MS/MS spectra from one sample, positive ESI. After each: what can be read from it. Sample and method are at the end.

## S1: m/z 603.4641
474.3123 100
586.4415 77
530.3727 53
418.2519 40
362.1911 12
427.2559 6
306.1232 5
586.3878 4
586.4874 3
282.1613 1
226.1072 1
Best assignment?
Ion formula probably C36H64N2O3P+. Another ion of the same compound would help confirm this. RT 10.5 min.
Assigned peaks: 306.1232 C16H21NO3P+ | 418.2519 C24H37NO3P+ | 474.3123 C28H45NO3P+ | 530.3727 C32H53NO3P+ loss of C4H11N | 586.4415 C36H61NO3P+ loss of NH3

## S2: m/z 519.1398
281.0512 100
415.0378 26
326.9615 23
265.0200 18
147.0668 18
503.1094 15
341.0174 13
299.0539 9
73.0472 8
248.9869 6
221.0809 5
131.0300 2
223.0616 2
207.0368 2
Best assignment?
Likely siloxane background ion. RT 10.5 min.

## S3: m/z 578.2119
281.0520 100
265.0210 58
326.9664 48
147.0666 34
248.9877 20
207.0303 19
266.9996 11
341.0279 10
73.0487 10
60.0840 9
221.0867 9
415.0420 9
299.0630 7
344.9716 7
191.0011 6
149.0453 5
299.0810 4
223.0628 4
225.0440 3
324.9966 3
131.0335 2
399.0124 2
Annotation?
Likely siloxane background ion. RT 10.5 min.

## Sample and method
Source given for the study: unidentified soil organisms
Instrument: TripleTOF 5600
Material: soil
Method: positive mode, TripleTOF 5600
Project: Nitrogen deposition soil samples
Keywords: untargeted soil metabolomics
Repository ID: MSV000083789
